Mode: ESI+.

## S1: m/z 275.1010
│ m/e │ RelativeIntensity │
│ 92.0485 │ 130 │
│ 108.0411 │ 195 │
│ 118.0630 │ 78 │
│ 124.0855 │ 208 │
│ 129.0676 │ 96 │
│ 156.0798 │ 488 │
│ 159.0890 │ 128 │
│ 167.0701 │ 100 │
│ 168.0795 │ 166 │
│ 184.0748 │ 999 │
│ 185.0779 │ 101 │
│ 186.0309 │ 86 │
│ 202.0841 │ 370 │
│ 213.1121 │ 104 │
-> Ranked ion formulas (unconfirmed): C14H15N2O4+ (score 0.68, explains 97%). If right, neutral C14H14N2O4, [M+H]+. If C14H15N2O4+: peaks explained: 202.0841 C12H12NO2+, 184.0748 C12H10NO+, 168.0795 C12H10N+, 167.0701 C9H11O3+, 159.0890 C10H11N2+, 156.0798 C11H10N+, 129.0676 C10H9+, 118.0630 C8H8N+, 92.0485 C6H6N+. Retention 2.6 min.

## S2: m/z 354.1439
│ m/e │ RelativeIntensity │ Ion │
│ 130.0632 │ 772 │ C9H8N+ │
│ 134.0586 │ 280 │ C8H8NO+ │
│ 136.0737 │ 196 │ C8H10NO+ │
│ 150.0532 │ 951 │ C8H8NO2+ │
│ 152.0693 │ 999 │ C8H10NO2+ │
│ 163.0853 │ 620 │ C9H11N2O+ loss of C10H9NO3 │
│ 207.0736 │ 250 │ C10H11N2O3+ loss of C9H9NO │
│ 225.0853 │ 297 │ C10H13N2O4+ loss of C9H7N │
│ 249.1014 │ 367 │ C16H13N2O+ loss of C3H7NO3 │
│ 263.1171 │ 222 │ C17H15N2O+ loss of C2H5NO3 │
│ 275.1160 │ 322 │ C18H15N2O+ loss of CH5NO3 │
│ 281.1269 │ 441 │ C17H17N2O2+ loss of C2H3NO2 │
│ 292.1438 │ 227 │ C18H18N3O+ loss of CH2O3 │
│ 293.1282 │ 241 │ C18H17N2O2+ loss of CH3NO2 │
-> Ion C19H20N3O4+, likely [M+H]+ of C19H19N3O4; structure open. Estimated probability 0.86. Retention 2.7 min.
Chance of each structure for C19H19N3O4 [M+H]+: Cc1ncc(CO)c(C2NC(C(=O)O)Cc3c2[nH]c2ccccc32)c1O: 0.46; Cc1ncc(CO)c(C=NC(Cc2c[nH]c3ccccc23)C(=O)O)c1O: 0.09; O=C(O)C1=CC(=CC=NC(Cc2c[nH]c3ccccc23)C(=O)O)CCN1: 0.03; none of these: 0.42

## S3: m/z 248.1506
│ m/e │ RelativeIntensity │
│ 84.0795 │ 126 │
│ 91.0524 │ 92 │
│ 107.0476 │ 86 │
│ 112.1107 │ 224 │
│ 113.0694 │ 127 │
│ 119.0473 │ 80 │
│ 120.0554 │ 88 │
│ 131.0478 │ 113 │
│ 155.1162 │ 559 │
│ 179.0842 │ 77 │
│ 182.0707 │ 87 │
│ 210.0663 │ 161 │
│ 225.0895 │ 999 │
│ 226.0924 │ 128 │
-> Fragments with one fitting formula: 112.1107 C7H14N+, 84.0795 C5H10N+. Retention 2.8 min.

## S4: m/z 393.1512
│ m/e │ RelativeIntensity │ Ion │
│ 121.0641 │ 67 │ C8H9O+ │
│ 204.0871 │ 41 │  │
│ 216.0867 │ 999 │ C10H10N5O+ loss of C6H11NO5 │
│ 217.0907 │ 124 │  │
│ 218.1024 │ 47 │ C10H12N5O+ loss of C6H9NO5 │
│ 230.1021 │ 126 │  │
│ 240.0864 │ 453 │  │
│ 241.0905 │ 85 │  │
│ 246.0971 │ 111 │  │
│ 268.0822 │ 67 │ C13H10N5O2+ loss of C3H11NO4 │
│ 272.1122 │ 62 │  │
│ 300.1081 │ 488 │ C14H14N5O3+ loss of C2H7NO3 │
│ 301.1095 │ 90 │  │
│ 321.0681 │ 57 │  │
-> Tentatively COC(=O)NC(C(=O)OC)C(O)Cc1c(C)nc2n(C)c3nc[nH]c3c(=O)n12 (C16H20N6O6, [M+H]+). Estimated probability 0.65. Retention 2.8 min.
Chance of each structure for C16H20N6O6 [M+H]+: COC(=O)NC(C(=O)OC)C(O)Cc1c(C)nc2n(C)c3nc[nH]c3c(=O)n12: 0.65; COC(=O)NC(CC(O)c1c(C)nc2n(C)c3nc[nH]c3c(=O)n12)C(=O)OC (in silico): 0.03; none of these: 0.32

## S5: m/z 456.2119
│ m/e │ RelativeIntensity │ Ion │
│ 119.0719 │ 269 │  │
│ 120.0790 │ 173 │ C8H10N+ │
│ 252.1028 │ 166 │  │
│ 254.1149 │ 261 │ C16H16NO2+ │
│ 256.0938 │ 130 │ C15H14NO3+ │
│ 265.1549 │ 398 │ C19H21O+ loss of C5H9N3O5 │
│ 266.1570 │ 118 │  │
│ 269.1269 │ 635 │  │
│ 270.1325 │ 117 │  │
│ 298.1085 │ 419 │  │
│ 315.1332 │ 999 │  │
│ 316.1345 │ 180 │  │
│ 383.1983 │ 172 │  │
│ 428.2168 │ 266 │ C23H30N3O5+ loss of CO │
-> Tentatively Renieramide, CC(C)CC1NC(=O)C(N)Cc2ccc(O)c(c2)Oc2ccc(cc2)CC(C(=O)O)NC1=O or a related isomer (C24H29N3O6, [M+H]+). Estimated probability 0.51. Retention 2.8 min.
Chance of each structure for C24H29N3O6 [M+H]+: Renieramide, CC(C)CC1NC(=O)C(N)Cc2ccc(O)c(c2)Oc2ccc(cc2)CC(C(=O)O)NC1=O: 0.35; CCC(C)C1NC(=O)C(N)Cc2ccc(O)c(c2)Oc2ccc(cc2)CC(C(=O)O)NC1=O (in silico): 0.07; none of these: 0.58

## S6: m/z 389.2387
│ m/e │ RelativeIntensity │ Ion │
│ 84.0790 │ 143 │ C5H10N+ │
│ 86.0952 │ 358 │ C5H12N+ │
│ 110.0699 │ 81 │ C5H8N3+ │
│ 129.1016 │ 79 │ C6H13N2O+ │
│ 136.0761 │ 66 │  │
│ 137.0582 │ 268 │ C8H9O2+ │
│ 164.0317 │ 103 │ C8H6NO3+ │
│ 173.1277 │ 999 │ C8H17N2O2+ │
│ 174.1297 │ 108 │  │
│ 181.0923 │ 77 │ C4H13N4O4+ │
│ 189.1206 │ 123 │ C8H17N2O3+ │
│ 199.1823 │ 68 │  │
│ 201.1236 │ 191 │  │
│ 208.1052 │ 65 │ C10H14N3O2+ loss of C7H19NO4 │
-> Tentative composition C17H33N4O6+. Estimated probability 0.69. Retention 2.8 min.

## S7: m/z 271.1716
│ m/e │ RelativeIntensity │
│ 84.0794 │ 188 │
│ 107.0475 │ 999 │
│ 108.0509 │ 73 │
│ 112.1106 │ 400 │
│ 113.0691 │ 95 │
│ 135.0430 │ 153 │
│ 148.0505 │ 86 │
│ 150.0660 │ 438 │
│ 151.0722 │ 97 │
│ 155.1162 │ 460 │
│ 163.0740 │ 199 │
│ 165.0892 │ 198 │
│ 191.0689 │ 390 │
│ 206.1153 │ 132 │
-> Fragments with one fitting formula: 112.1106 C7H14N+, 84.0794 C5H10N+. Retention 2.9 min.

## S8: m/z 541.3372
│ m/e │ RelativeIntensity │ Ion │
│ 112.1104 │ 133 │ C7H14N+ │
│ 129.1370 │ 178 │ C7H17N2+ │
│ 191.0689 │ 799 │ C11H11O3+ │
│ 206.1166 │ 427 │ C12H16NO2+ │
│ 207.1214 │ 85 │  │
│ 222.1104 │ 211 │ C12H16NO3+ │
│ 248.1264 │ 146 │ C14H18NO3+ │
│ 277.1905 │ 191 │  │
│ 294.2163 │ 177 │  │
│ 377.2538 │ 297 │  │
│ 441.2375 │ 83 │  │
│ 458.2638 │ 581 │  │
│ 459.2678 │ 353 │  │
│ 541.3381 │ 999 │ C30H45N4O5+ (precursor) │
-> Ion C30H45N4O5+, likely [M+H]+ of C30H44N4O5; structure open. Estimated probability 0.73. Retention 2.9 min.

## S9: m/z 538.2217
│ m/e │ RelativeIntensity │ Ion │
│ 191.0681 │ 164 │ C11H11O3+ │
│ 206.1161 │ 455 │ C12H16NO2+ │
│ 220.1315 │ 85 │ C13H18NO2+ │
│ 221.1288 │ 78 │  │
│ 222.1118 │ 473 │  │
│ 277.1898 │ 305 │  │
│ 292.2013 │ 97 │  │
│ 293.1863 │ 108 │  │
│ 294.2169 │ 274 │  │
│ 302.0681 │ 106 │ C12H16NO6S+ │
│ 310.2117 │ 144 │  │
│ 441.2380 │ 109 │ C25H33N2O5+ loss of H3NO3S │
│ 458.2646 │ 999 │ C25H36N3O5+ loss of SO3 │
│ 459.2688 │ 321 │  │
-> Ion C25H36N3O8S+, likely [M+H]+ of C25H35N3O8S; structure open. This scan alone may not settle the call. Estimated probability 0.79. Retention 2.9 min.

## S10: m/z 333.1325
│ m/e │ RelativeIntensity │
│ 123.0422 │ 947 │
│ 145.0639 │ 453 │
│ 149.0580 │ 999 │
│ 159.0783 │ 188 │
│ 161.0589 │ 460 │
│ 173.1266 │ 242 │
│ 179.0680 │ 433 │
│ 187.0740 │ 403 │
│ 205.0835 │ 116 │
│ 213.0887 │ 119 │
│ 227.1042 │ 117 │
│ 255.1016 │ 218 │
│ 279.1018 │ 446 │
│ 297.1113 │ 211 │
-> Losses from the precursor: 2 H2O to 297.1113, C6H10O4 to 187.0740. Retention 2.9 min.

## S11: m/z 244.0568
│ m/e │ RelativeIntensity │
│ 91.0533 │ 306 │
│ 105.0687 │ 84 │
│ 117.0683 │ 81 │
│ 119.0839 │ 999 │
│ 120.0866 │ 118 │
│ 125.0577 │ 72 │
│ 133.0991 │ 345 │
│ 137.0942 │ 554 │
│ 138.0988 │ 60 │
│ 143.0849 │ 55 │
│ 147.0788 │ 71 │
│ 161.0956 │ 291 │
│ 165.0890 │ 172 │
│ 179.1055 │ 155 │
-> The ion is C11H11NNaO4+. This ion alone may not settle the call. Much of the strong signal is not assigned to this ion. Retention 3.0 min.

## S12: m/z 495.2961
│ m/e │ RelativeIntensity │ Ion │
│ 112.1104 │ 109 │ C7H14N+ │
│ 129.1371 │ 82 │ C7H17N2+ │
│ 155.1159 │ 183 │ C8H15N2O+ │
│ 225.0885 │ 74 │ C15H13O2+ │
│ 229.2009 │ 92 │ C11H25N4O+ │
│ 251.0709 │ 86 │  │
│ 265.0844 │ 285 │ C17H13O3+ │
│ 421.2148 │ 108 │ C24H29N4O3+ loss of C4H10O │
│ 452.2557 │ 78 │  │
│ 466.2704 │ 271 │  │
│ 467.2708 │ 78 │  │
│ 478.2686 │ 139 │ C28H36N3O4+ loss of NH3 │
│ 493.2801 │ 542 │  │
│ 495.2952 │ 999 │ C28H39N4O4+ (precursor) │
-> Ion C28H39N4O4+, likely [M+H]+ of C28H38N4O4; structure open. This scan alone may not settle the call. Estimated probability 0.83. Retention 3.0 min.
Chance of each structure for C28H38N4O4 [M+H]+: O=C1CC2NCCCNCCCCN(CCCN1)C(=O)CCc1ccc(O)c(c1)Oc1ccc2cc1 (in silico): 0.11; O=C1CC2NCCCNCCCCN(CCCN1)C(=O)C(Cc1ccc(O)cc1)c1cc2ccc1O (in silico): 0.03; none of these: 0.86

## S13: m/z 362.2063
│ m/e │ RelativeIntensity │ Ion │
│ 70.0639 │ 232 │ C4H8N+ │
│ 84.0798 │ 91 │ C5H10N+ │
│ 93.0686 │ 84 │ C7H9+ │
│ 100.0730 │ 156 │ C5H10NO+ │
│ 110.0694 │ 136 │ C5H8N3+ │
│ 116.0695 │ 445 │ C5H10NO2+ │
│ 120.0793 │ 999 │ C8H10N+ │
│ 131.0467 │ 124 │ C9H7O+ │
│ 201.1369 │ 247 │ C13H17N2+ loss of C6H11NO4 │
│ 202.1208 │ 116 │ C13H16NO+ loss of C6H12N2O3 │
│ 230.1179 │ 135 │  │
│ 247.1432 │ 585 │ C14H19N2O2+ loss of C5H9NO2 │
│ 263.1382 │ 352 │ C14H19N2O3+ loss of C5H9NO │
│ 345.1759 │ 184 │ C19H25N2O4+ loss of NH3 │
-> Tentatively Val-Phe-Pro, CC(C)C(N)C(=O)NC(Cc1ccccc1)C(=O)N1CCCC1C(=O)O or a related isomer (C19H27N3O4, [M+H]+). Class: Carboxylic acids and derivatives. Estimated probability 0.52. Retention 3.0 min.

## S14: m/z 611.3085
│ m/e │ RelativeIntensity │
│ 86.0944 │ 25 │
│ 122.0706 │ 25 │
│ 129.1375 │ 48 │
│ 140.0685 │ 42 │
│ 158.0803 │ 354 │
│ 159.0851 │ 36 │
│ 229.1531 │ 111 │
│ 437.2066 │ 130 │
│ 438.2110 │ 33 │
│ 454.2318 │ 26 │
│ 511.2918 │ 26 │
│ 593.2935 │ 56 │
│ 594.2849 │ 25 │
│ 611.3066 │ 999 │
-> Losses from the precursor: H2O to 593.2935. Fragments with one fitting formula: 129.1375 C7H17N2+, 86.0944 C5H12N+. Ranked ion formulas (unconfirmed): C37H43N2O6+ (score 0.12, explains 89%). Retention 3.0 min.

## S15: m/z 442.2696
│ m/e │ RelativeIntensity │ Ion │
│ 72.0801 │ 45 │ C4H10N+ │
│ 107.0477 │ 106 │ C7H7O+ │
│ 149.0586 │ 52 │ C9H9O2+ │
│ 205.1324 │ 179 │ C12H17N2O+ │
│ 206.1164 │ 999 │ C12H16NO2+ │
│ 207.1194 │ 140 │  │
│ 220.1322 │ 74 │ C13H18NO2+ │
│ 223.1432 │ 36 │  │
│ 276.2058 │ 102 │ C16H26N3O+ loss of C9H10O3 │
│ 277.1903 │ 137 │  │
│ 278.1932 │ 33 │  │
│ 294.2165 │ 81 │  │
│ 425.2428 │ 81 │ C25H33N2O4+ loss of NH3 │
│ 442.2694 │ 268 │ C25H36N3O4+ (precursor) │
-> Ion C25H36N3O4+, likely [M+H]+ of C25H35N3O4; structure open. Estimated probability 0.88. Retention 3.1 min.
Chance of each structure for C25H35N3O4 [M+H]+: NCCCCN(CCCNC(=O)CCc1ccc(O)cc1)C(=O)CCc1ccc(O)cc1 (in silico): 0.11; O=C(CCc1ccc(O)cc1)NCCCCNCCCNC(=O)CCc1ccc(O)cc1 (in silico): 0.05; none of these: 0.84

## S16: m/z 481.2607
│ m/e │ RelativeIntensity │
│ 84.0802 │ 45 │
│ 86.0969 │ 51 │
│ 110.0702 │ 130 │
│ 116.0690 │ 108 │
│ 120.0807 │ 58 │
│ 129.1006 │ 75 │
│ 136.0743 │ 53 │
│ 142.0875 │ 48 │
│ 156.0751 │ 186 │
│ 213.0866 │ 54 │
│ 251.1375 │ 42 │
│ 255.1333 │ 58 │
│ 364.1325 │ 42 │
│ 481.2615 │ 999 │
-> Fragments with one fitting formula: 116.0690 C5H10NO2+, 86.0969 C5H12N+, 84.0802 C5H10N+. Retention 3.1 min.

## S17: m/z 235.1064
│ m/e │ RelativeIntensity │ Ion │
│ 118.0633 │ 210 │ C8H8N+ loss of C4H7NO3 │
│ 145.0749 │ 203 │ C9H9N2+ loss of C3H6O3 │
│ 146.0806 │ 65 │  │
│ 147.0907 │ 610 │ C9H11N2+ loss of C3H4O3 │
│ 148.0927 │ 50 │  │
│ 161.1054 │ 267 │ C10H13N2+ loss of C2H2O3 │
│ 173.0689 │ 459 │ C10H9N2O+ loss of C2H6O2 │
│ 174.0759 │ 112 │  │
│ 189.1007 │ 212 │ C11H13N2O+ loss of CH2O2 │
│ 191.0805 │ 999 │ C10H11N2O2+ loss of C2H4O │
│ 192.0835 │ 102 │  │
│ 217.0950 │ 461 │ C12H13N2O2+ loss of H2O │
│ 218.0983 │ 59 │  │
│ 235.1050 │ 120 │ C12H15N2O3+ (precursor) │
-> Tentatively 4-(2-hydroxyethyl)-6,7-dimethyl-1H-quinoxaline-2,3-dione, Cc1cc2[nH]c(=O)c(=O)n(CCO)c2cc1C (C12H14N2O3, [M+H]+). Estimated probability 0.58. Retention 3.1 min.
Chance of each structure for C12H14N2O3 [M+H]+: 4-(2-hydroxyethyl)-6,7-dimethyl-1H-quinoxaline-2,3-dione, Cc1cc2[nH]c(=O)c(=O)n(CCO)c2cc1C: 0.58; none of these: 0.42

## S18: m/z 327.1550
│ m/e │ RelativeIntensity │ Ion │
│ 84.0800 │ 123 │ C5H10N+ │
│ 164.0698 │ 147 │ C9H10NO2+ loss of C6H13NO4 │
│ 166.0486 │ 231 │ C8H8NO3+ loss of C7H15NO3 │
│ 178.1210 │ 224 │ C11H16NO+ loss of C4H7NO5 │
│ 222.1115 │ 505 │ C12H16NO3+ loss of C3H7NO3 │
│ 224.1267 │ 236 │ C12H18NO3+ loss of C3H5NO3 │
│ 239.0714 │ 134 │  │
│ 249.1219 │ 174 │ C13H17N2O3+ loss of C2H6O3 │
│ 250.1063 │ 999 │ C13H16NO4+ loss of C2H7NO2 │
│ 251.1093 │ 162 │  │
│ 264.1222 │ 210 │ C14H18NO4+ loss of CH5NO2 │
│ 274.1064 │ 400 │ C15H16NO4+ loss of 2 H2O + NH3 │
│ 292.1173 │ 391 │ C15H18NO5+ loss of H2O + NH3 │
│ 297.1109 │ 149 │  │
-> Ion C15H23N2O6+, likely [M+H]+ of C15H22N2O6; structure open. Estimated probability 0.71. Retention 3.1 min.

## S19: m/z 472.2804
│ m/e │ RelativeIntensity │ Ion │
│ 137.0574 │ 200 │ C8H9O2+ │
│ 205.1334 │ 190 │ C12H17N2O+ │
│ 206.1163 │ 999 │ C12H16NO2+ │
│ 207.1201 │ 165 │  │
│ 235.1441 │ 159 │  │
│ 236.1271 │ 741 │ C13H18NO3+ │
│ 237.1304 │ 126 │  │
│ 276.2058 │ 83 │ C16H26N3O+ loss of C10H12O4 │
│ 277.1893 │ 114 │  │
│ 294.2160 │ 88 │  │
│ 306.2161 │ 113 │  │
│ 307.2013 │ 117 │  │
│ 455.2529 │ 144 │ C26H35N2O5+ loss of NH3 │
│ 472.2802 │ 483 │ C26H38N3O5+ (precursor) │
-> Tentative composition C26H38N3O5+. Estimated probability 0.64. Retention 3.2 min.
Chance of each structure for C26H37N3O5 [M+H]+: COc1cc(CCC(=O)NCCCN(CCCCN)C(=O)CCc2ccc(O)cc2)ccc1O (in silico): 0.07; COc1cc(CCC(=O)NCCCCNCCCNC(=O)CCc2ccc(O)cc2)ccc1O (in silico): 0.03; none of these: 0.90

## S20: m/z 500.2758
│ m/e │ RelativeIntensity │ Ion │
│ 107.0469 │ 171 │  │
│ 110.0689 │ 152 │ C5H8N3+ │
│ 116.0705 │ 140 │ C5H10NO2+ │
│ 130.0839 │ 562 │ C6H12NO2+ │
│ 201.1244 │ 141 │ C14H17O+ │
│ 205.1309 │ 254 │ C12H17N2O+ │
│ 206.1157 │ 999 │ C12H16NO2+ │
│ 207.1193 │ 197 │  │
│ 277.1913 │ 244 │ C21H25+ │
│ 334.2101 │ 262 │  │
│ 352.2196 │ 272 │ C18H30N3O4+ loss of C9H8O2 │
│ 425.2427 │ 150 │ C25H33N2O4+ loss of C2H5NO2 │
│ 498.2775 │ 281 │  │
│ 500.2754 │ 395 │ C27H38N3O6+ (precursor) │
-> Tentative composition C27H38N3O6+. Estimated probability 0.62. Retention 3.2 min.
Chance of each structure for C27H37N3O6 [M+H]+: O=C(CO)NCCCCN(CCCNC(=O)CCc1ccc(O)cc1)C(=O)CCc1ccc(O)cc1 (in silico): 0.12; none of these: 0.88

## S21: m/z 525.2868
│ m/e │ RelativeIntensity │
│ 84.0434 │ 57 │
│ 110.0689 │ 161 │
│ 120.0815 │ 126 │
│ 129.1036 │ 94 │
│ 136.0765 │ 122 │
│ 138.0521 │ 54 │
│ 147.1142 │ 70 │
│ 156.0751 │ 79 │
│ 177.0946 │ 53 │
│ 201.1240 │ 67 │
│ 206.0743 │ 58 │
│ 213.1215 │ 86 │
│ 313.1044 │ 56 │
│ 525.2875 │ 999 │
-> No annotation. Retention 3.2 min.

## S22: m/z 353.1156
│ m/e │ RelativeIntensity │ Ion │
│ 91.0530 │ 253 │ C7H7+ │
│ 100.0375 │ 135 │ C4H6NO2+ │
│ 114.0366 │ 204 │ C5H8NS+ │
│ 128.0514 │ 999 │ C6H10NS+ │
│ 129.0540 │ 131 │  │
│ 130.0473 │ 99 │ C5H8NO3+ │
│ 136.0737 │ 134 │ C8H10NO+ │
│ 146.0612 │ 110 │ C6H12NOS+ │
│ 160.0408 │ 511 │ C6H10NO2S+ loss of C10H11NO3 │
│ 174.0567 │ 693 │ C7H12NO2S+ loss of C9H9NO3 │
│ 177.1006 │ 130 │ C10H13N2O+ loss of C6H8O4S │
│ 217.0617 │ 117 │ C8H13N2O3S+ loss of C8H8O2 │
│ 263.1191 │ 103 │ C14H19N2OS+ loss of C2H2O4 │
│ 309.1237 │ 111 │ C15H21N2O3S+ loss of CO2 │
-> Tentatively Benzylpenicilloic acid, CC1(C)SC(C(NC(=O)Cc2ccccc2)C(=O)O)NC1C(=O)O (C16H20N2O5S, [M+H]+). Estimated probability 0.67. Retention 3.3 min.
Chance of each structure for C16H20N2O5S [M+H]+: Benzylpenicilloic acid, CC1(C)SC(C(NC(=O)Cc2ccccc2)C(=O)O)NC1C(=O)O: 0.67; CC1(C)C(C(=O)O)N2C(=O)C(NC(=O)Cc3ccccc3)C2[SH]1O: 0.07; none of these: 0.26

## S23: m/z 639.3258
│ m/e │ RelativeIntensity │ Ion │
│ 116.0703 │ 377 │ C5H10NO2+ │
│ 120.0794 │ 426 │ C8H10N+ │
│ 206.1163 │ 460 │ C12H16NO2+ │
│ 236.1113 │ 270 │ C9H18NO6+ │
│ 263.1368 │ 999 │ C14H19N2O3+ │
│ 265.1536 │ 470 │  │
│ 277.1899 │ 294 │  │
│ 295.1656 │ 545 │ C20H23O2+ │
│ 313.1765 │ 554 │ C20H25O3+ │
│ 323.1583 │ 475 │  │
│ 331.1850 │ 451 │  │
│ 341.1685 │ 403 │  │
│ 359.1789 │ 263 │  │
│ 636.3321 │ 353 │  │
-> Tentative composition C30H47N4O11+. This scan alone may not settle the call. Estimated probability 0.67. Retention 3.3 min.
Chance of each structure for C30H46N4O11 [M+H]+: CC(C)CC(NC(=O)C(NCC(=O)C(O)C(O)C(O)CO)C(C)O)C(=O)NC(Cc1ccccc1)C(=O)N1CCCC1C(=O)O (in silico): 0.11; none of these: 0.89

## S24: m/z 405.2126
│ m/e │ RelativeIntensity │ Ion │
│ 115.0488 │ 665 │ C4H7N2O2+ │
│ 120.0790 │ 853 │ C8H10N+ │
│ 130.0633 │ 287 │ C9H8N+ │
│ 132.0787 │ 978 │ C9H10N+ │
│ 133.0288 │ 247 │  │
│ 158.0843 │ 265 │  │
│ 159.0900 │ 797 │ C10H11N2+ │
│ 169.0762 │ 204 │  │
│ 170.0589 │ 216 │ C11H8NO+ │
│ 183.0885 │ 226 │ C12H11N2+ │
│ 187.0847 │ 937 │ C11H11N2O+ │
│ 191.1168 │ 224 │ C11H15N2O+ │
│ 246.1221 │ 999 │ C13H16N3O2+ loss of C7H13NO3 │
│ 273.0878 │ 190 │  │
-> Tentatively CCC(C)C(NC(=O)C(Cc1c[nH]c2ccccc12)NC(=O)C(N)CO)C(=O)O or a related isomer (C20H28N4O5, [M+H]+). Class: Carboxylic acids and derivatives. Estimated probability 0.51. Retention 3.3 min.
Chance of each structure for C20H28N4O5 [M+H]+: CCC(C)C(NC(=O)C(Cc1c[nH]c2ccccc12)NC(=O)C(N)CO)C(=O)O: 0.17; CC(C)CC(NC(=O)C(Cc1c[nH]c2ccccc12)NC(=O)C(N)CO)C(=O)O: 0.10; none of these: 0.73

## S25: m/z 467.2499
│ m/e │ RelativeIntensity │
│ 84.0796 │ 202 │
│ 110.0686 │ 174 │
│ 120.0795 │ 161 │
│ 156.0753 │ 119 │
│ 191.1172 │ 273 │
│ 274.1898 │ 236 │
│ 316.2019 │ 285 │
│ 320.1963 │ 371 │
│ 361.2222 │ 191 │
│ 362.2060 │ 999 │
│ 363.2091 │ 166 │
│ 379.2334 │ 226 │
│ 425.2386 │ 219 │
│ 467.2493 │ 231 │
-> Losses from the precursor: C2H2O to 425.2386. Fragments with one fitting formula: 84.0796 C5H10N+. Ranked ion formulas (unconfirmed): C27H35N2O5+ (score 0.31, explains 92%). Retention 3.3 min.

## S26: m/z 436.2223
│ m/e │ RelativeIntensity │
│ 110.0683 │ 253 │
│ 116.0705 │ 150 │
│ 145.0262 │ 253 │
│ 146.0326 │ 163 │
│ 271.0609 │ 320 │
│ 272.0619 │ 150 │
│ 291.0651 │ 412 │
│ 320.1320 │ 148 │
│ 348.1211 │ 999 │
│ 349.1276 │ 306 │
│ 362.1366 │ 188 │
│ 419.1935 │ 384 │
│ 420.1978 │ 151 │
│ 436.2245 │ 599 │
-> Losses from the precursor: NH3 to 419.1935. Ranked ion formulas (unconfirmed): C25H30N3O4+ (score 0.84, explains 77%); C20H35N3NaO4S+ (score 0.09, explains 89%). If right, neutral C25H29N3O4, [M+H]+. If C25H30N3O4+: peaks explained: 419.1935 C25H27N2O4+, 362.1366 C22H20NO4+, 348.1211 C21H18NO4+, 291.0651 C18H11O4+, 146.0326 C7H4N3O+, 145.0262 C9H5O2+, 116.0705 C5H10NO2+. Retention 3.4 min.

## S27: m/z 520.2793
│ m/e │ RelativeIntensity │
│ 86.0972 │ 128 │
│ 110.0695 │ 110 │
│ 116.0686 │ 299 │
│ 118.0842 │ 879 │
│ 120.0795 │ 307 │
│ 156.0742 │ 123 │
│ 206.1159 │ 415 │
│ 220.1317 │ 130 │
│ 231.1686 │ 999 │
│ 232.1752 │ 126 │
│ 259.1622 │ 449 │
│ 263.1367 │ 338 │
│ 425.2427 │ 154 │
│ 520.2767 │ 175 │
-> Fragments with one fitting formula: 118.0842 C5H12NO2+, 116.0686 C5H10NO2+, 86.0972 C5H12N+. Retention 3.4 min.

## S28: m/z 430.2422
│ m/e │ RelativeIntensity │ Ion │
│ 72.0796 │ 204 │ C4H10N+ │
│ 115.0376 │ 278 │ C5H7O3+ │
│ 123.0432 │ 321 │ C7H7O2+ │
│ 123.1150 │ 272 │ C9H15+ │
│ 137.0578 │ 536 │ C8H9O2+ │
│ 159.0616 │ 282 │  │
│ 216.1228 │ 854 │ C10H18NO4+ │
│ 228.0630 │ 498 │ C13H10NO3+ │
│ 236.1257 │ 999 │ C13H18NO3+ loss of C8H18O5 │
│ 250.1431 │ 607 │ C14H20NO3+ loss of C7H16O5 │
│ 253.1548 │ 406 │ C18H21O+ loss of C3H15NO7 │
│ 255.1113 │ 205 │  │
│ 267.1682 │ 355 │  │
│ 273.1217 │ 755 │  │
-> Tentative composition C21H36NO8+. This scan alone may not settle the call. Estimated probability 0.72. Retention 3.4 min.
Chance of each structure for C21H35NO8 [M+H]+: COC(=O)CCC(=O)OCCN1C(C)(C)CC(OC(=O)CCC(=O)OC)CC1(C)C: 0.27; CC1(C)CC(OC(=O)CCCC(=O)O)CC(C)(C)N1CCOC(=O)CCCC(=O)O (in silico): 0.03; none of these: 0.70

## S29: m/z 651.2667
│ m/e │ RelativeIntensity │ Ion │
│ 140.0687 │ 420 │ C7H10NO2+ │
│ 148.0743 │ 484 │ C9H10NO+ │
│ 285.1225 │ 138 │  │
│ 287.1375 │ 999 │  │
│ 288.1405 │ 149 │  │
│ 303.1335 │ 519 │  │
│ 304.1356 │ 108 │  │
│ 448.1869 │ 368 │  │
│ 449.1941 │ 221 │  │
│ 474.1668 │ 110 │  │
│ 475.1700 │ 89 │  │
│ 589.2661 │ 237 │  │
│ 590.2686 │ 100 │  │
│ 615.2438 │ 141 │ C33H35N4O8+ loss of 2 H2O │
-> Ion C33H39N4O10+, likely [M+H]+ of C33H38N4O10; structure open. Estimated probability 0.89. Retention 3.4 min.

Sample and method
Organism: Mus musculus
Acquired on: maXis
Time: day 15
Sex: male
Method: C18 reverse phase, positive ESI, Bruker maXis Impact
Material: feces
Extract: 50% methanol
Health: healthy
Treatment: Salmonella infection
Data set: SEED - Mouse Fecal Samples
Tags: mouse, fecal, CMI, SEED
